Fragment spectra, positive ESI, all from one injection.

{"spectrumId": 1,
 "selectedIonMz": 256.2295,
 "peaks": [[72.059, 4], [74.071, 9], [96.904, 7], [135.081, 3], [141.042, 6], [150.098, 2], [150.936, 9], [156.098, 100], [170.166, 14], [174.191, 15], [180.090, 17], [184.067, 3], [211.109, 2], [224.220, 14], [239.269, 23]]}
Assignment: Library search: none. No confident formula. Retention time: 2.9 min.

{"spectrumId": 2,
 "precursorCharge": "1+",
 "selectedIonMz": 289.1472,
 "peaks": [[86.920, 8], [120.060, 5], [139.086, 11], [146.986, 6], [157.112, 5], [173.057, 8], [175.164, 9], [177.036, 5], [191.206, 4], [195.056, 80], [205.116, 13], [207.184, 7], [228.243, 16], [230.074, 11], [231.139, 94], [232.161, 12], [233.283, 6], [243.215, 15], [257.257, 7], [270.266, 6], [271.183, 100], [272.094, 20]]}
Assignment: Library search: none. No confident formula. Precursor loses C3H9N to 230.074. Retention time: 3.2 min.

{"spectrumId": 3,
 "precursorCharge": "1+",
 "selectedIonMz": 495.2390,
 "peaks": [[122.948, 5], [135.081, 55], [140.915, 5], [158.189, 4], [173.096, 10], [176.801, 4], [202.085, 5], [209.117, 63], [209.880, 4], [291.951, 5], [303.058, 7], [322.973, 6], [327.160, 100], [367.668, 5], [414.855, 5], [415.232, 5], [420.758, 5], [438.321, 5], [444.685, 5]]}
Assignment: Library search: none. Formula candidates: C29H35O7+ (46% of fragment height). Under C29H35O7+: fragment formulas: 327.160 C20H23O4+, 209.117 C12H17O3+, 173.096 C12H13O+, 135.081 C9H11O+. Retention time: 3.3 min.

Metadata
Species: Homo sapiens
Mass spectrometer: LTQ Orbitrap Velos
Study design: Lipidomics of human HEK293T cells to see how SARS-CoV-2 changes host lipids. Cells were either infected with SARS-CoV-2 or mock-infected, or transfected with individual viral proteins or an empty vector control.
Material: cells
Treatment: viral protein NSP5 C145A mutant plasmid
Time: 48 h
Strain: HEK293T
Data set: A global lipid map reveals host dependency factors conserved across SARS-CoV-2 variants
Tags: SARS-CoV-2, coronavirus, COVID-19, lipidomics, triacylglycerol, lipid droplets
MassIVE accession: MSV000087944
